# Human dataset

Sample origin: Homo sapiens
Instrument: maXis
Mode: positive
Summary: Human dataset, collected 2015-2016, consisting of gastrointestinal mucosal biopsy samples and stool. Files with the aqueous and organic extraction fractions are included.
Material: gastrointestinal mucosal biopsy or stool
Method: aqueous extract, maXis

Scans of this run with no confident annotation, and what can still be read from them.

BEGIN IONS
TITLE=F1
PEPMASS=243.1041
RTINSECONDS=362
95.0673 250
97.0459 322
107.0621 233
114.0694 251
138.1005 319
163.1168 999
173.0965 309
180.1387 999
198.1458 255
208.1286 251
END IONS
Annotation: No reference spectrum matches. Formula: undetermined. Losses from the precursor: C6H10O4 to 97.0459.

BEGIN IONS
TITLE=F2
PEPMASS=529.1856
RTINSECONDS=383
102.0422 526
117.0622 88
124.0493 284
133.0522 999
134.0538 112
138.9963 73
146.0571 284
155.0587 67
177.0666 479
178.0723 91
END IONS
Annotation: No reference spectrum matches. Formula candidates: C27H28F3N4O2S+ 0.16.

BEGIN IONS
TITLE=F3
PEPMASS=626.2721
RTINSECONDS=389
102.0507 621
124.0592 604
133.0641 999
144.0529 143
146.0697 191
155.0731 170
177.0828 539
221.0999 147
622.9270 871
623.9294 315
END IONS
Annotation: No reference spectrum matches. Formula: undetermined.

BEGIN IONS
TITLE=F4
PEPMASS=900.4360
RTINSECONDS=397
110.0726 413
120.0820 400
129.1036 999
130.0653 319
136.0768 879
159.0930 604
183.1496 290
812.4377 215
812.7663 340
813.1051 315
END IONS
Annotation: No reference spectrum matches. Formula: undetermined. Small ions: 136.0768 C8H10NO+, 130.0653 C9H8N+, 120.0820 C8H10N+. Commonly read as 136.0768 (tyrosine immonium), 130.0653 (indole methylene), 120.0820 (phenylalanine immonium), though other structures fit.

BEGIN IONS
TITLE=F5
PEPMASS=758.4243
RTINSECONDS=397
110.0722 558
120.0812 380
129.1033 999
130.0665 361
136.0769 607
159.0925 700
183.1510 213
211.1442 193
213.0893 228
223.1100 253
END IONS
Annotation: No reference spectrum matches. Formula: undetermined. Small ions: 136.0769 C8H10NO+, 130.0665 C9H8N+, 120.0812 C8H10N+. Commonly read as 136.0769 (tyrosine immonium), 130.0665 (indole methylene), 120.0812 (phenylalanine immonium), though other structures fit.

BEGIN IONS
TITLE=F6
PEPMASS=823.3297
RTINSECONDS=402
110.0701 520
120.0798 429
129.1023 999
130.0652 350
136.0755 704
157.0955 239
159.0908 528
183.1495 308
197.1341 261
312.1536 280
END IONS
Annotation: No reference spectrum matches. Formula: undetermined. Small ions: 130.0652 C9H8N+. Commonly read as 130.0652 (indole methylene), though other structures fit.

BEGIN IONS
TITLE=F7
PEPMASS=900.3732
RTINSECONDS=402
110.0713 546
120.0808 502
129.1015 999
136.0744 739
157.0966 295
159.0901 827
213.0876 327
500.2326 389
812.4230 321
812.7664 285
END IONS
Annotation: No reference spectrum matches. Formula: undetermined. Small ions: 120.0808 C8H10N+. Commonly read as 120.0808 (phenylalanine immonium), though other structures fit.

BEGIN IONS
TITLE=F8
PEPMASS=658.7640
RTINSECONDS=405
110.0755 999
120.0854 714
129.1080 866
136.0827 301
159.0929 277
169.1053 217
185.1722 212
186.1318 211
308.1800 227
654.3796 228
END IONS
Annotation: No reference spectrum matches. Formula: undetermined.

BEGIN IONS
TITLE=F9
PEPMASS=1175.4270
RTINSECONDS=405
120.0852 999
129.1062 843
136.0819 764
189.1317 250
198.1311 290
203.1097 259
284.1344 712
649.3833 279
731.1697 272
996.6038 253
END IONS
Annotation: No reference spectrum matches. Formula: undetermined.

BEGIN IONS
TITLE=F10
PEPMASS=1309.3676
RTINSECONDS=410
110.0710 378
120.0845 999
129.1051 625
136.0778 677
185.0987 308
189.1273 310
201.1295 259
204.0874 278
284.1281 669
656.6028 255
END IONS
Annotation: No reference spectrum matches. Formula: undetermined.

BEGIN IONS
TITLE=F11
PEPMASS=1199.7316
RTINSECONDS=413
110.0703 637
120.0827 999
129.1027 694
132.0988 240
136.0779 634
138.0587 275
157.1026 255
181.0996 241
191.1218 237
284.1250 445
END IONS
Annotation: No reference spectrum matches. Formula: undetermined. Small ions: 157.1026 C12H13+.

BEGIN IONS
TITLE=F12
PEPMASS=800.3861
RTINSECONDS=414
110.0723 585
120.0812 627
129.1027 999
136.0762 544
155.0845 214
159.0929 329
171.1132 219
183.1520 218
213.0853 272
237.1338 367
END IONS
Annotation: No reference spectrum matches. Formula: undetermined. Small ions: 120.0812 C8H10N+. Commonly read as 120.0812 (phenylalanine immonium), though other structures fit.

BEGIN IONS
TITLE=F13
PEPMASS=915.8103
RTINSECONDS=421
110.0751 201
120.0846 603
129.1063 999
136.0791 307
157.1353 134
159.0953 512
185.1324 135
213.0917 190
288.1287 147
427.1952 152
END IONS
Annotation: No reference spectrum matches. Formula: undetermined.

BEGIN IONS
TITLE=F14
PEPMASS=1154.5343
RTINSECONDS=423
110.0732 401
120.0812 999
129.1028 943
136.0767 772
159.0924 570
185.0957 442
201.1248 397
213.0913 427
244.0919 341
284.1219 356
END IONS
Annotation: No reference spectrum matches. Formula: undetermined. Small ions: 136.0767 C8H10NO+, 120.0812 C8H10N+. Commonly read as 136.0767 (tyrosine immonium), 120.0812 (phenylalanine immonium), though other structures fit.

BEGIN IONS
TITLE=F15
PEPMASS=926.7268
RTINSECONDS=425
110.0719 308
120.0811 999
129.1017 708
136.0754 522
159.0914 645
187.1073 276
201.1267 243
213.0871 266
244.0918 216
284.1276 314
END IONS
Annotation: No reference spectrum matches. Formula: undetermined. Small ions: 120.0811 C8H10N+. Commonly read as 120.0811 (phenylalanine immonium), though other structures fit.

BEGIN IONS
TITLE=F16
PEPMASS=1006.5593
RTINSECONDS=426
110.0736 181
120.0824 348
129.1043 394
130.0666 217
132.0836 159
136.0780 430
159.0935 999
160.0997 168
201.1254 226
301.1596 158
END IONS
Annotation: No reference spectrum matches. Formula: undetermined. Small ions: 130.0666 C9H8N+. Commonly read as 130.0666 (indole methylene), though other structures fit.

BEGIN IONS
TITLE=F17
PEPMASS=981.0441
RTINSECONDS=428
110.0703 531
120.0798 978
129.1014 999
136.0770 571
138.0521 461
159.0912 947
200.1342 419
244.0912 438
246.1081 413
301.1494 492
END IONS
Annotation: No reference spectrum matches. Formula: undetermined. Small ions: 136.0770 C8H10NO+. Commonly read as 136.0770 (tyrosine immonium), though other structures fit.

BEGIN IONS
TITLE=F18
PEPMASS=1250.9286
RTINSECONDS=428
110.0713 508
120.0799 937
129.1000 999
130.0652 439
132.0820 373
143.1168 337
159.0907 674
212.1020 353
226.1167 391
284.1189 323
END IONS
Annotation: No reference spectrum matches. Formula: undetermined. Small ions: 132.0820 C9H10N+, 130.0652 C9H8N+. Commonly read as 130.0652 (indole methylene), though other structures fit.

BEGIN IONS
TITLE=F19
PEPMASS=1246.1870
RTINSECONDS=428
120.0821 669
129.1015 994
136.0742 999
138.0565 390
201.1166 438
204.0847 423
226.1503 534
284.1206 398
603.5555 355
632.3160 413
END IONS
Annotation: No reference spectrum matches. Formula: undetermined. Small ions: 120.0821 C8H10N+. Commonly read as 120.0821 (phenylalanine immonium), though other structures fit.

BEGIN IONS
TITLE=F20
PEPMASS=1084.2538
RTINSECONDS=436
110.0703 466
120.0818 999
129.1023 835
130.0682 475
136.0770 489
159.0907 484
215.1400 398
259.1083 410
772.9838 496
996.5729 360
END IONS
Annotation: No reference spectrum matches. Formula: undetermined. Small ions: 136.0770 C8H10NO+, 120.0818 C8H10N+. Commonly read as 136.0770 (tyrosine immonium), 120.0818 (phenylalanine immonium), though other structures fit.

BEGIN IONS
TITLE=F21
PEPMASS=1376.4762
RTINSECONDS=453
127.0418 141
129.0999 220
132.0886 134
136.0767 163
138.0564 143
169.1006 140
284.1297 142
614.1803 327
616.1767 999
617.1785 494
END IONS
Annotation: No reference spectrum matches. Formula: undetermined. Small ions: 136.0767 C8H10NO+. Commonly read as 136.0767 (tyrosine immonium), though other structures fit.

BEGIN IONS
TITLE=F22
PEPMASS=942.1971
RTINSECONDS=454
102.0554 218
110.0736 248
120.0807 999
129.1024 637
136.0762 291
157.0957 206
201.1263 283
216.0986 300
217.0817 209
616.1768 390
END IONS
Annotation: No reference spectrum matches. Formula: undetermined. Small ions: 120.0807 C8H10N+, 102.0554 C4H8NO2+. Commonly read as 120.0807 (phenylalanine immonium), though other structures fit.

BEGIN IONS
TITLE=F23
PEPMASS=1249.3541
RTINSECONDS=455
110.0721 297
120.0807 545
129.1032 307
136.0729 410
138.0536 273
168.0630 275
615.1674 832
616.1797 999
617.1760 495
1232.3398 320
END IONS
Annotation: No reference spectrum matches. Formula: undetermined. Losses from the precursor: NH3 to 1232.3398. Small ions: 120.0807 C8H10N+. Commonly read as 120.0807 (phenylalanine immonium), though other structures fit.

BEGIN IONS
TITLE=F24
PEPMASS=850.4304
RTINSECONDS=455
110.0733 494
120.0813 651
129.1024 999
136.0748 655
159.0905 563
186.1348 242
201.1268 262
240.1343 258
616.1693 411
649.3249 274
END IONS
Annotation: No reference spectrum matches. Formula: undetermined. Small ions: 120.0813 C8H10N+. Commonly read as 120.0813 (phenylalanine immonium), though other structures fit.

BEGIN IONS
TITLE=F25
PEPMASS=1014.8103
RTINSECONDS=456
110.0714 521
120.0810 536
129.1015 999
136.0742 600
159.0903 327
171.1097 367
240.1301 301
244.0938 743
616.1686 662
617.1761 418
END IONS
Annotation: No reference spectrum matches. Formula: undetermined. Small ions: 120.0810 C8H10N+. Commonly read as 120.0810 (phenylalanine immonium), though other structures fit.

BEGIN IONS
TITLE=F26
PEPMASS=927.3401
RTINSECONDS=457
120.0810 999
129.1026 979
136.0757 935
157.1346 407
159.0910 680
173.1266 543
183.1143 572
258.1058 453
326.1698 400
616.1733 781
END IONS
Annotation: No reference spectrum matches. Formula: undetermined. Small ions: 157.1346 C8H17N2O+, 120.0810 C8H10N+. Commonly read as 120.0810 (phenylalanine immonium), though other structures fit.

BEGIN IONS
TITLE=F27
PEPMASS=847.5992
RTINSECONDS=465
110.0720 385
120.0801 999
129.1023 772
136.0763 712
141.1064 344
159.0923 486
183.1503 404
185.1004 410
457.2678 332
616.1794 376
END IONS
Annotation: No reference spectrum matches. Formula: undetermined.

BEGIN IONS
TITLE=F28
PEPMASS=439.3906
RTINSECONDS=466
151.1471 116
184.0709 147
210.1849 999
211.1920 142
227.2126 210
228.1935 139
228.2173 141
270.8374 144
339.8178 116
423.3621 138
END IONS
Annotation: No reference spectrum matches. Formula candidates: C26H51N2O3+ 0.11.

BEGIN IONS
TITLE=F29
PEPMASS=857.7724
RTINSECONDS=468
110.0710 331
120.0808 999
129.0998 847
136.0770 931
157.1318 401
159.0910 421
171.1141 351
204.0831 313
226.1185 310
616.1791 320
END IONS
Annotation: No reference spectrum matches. Formula: undetermined. Small ions: 136.0770 C8H10NO+, 120.0808 C8H10N+. Commonly read as 136.0770 (tyrosine immonium), 120.0808 (phenylalanine immonium), though other structures fit.

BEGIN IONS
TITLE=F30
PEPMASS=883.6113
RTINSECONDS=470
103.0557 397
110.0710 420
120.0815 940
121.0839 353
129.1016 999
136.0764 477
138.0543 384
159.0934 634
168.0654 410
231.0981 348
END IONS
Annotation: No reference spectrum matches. Formula: undetermined. Small ions: 120.0815 C8H10N+. Commonly read as 120.0815 (phenylalanine immonium), though other structures fit.

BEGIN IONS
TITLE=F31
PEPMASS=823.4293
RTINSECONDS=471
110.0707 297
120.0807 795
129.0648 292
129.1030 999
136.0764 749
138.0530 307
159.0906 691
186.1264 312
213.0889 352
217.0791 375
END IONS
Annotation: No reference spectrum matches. Formula: undetermined. Small ions: 120.0807 C8H10N+. Commonly read as 120.0807 (phenylalanine immonium), though other structures fit.

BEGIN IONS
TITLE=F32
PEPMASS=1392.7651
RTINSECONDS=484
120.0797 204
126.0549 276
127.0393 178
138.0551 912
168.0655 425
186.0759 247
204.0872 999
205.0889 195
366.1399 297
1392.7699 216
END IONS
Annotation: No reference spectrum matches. Formula: undetermined.

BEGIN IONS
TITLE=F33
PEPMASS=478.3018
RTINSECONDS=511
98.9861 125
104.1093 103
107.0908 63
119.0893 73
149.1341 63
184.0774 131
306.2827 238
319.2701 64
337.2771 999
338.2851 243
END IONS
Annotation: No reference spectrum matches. Formula: undetermined.

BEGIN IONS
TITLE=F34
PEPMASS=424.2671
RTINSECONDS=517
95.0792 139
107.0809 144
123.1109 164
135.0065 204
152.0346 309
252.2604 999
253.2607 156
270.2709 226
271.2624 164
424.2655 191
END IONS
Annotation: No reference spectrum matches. Formula: undetermined. Small ions: 107.0809 C3H11N2O2+.
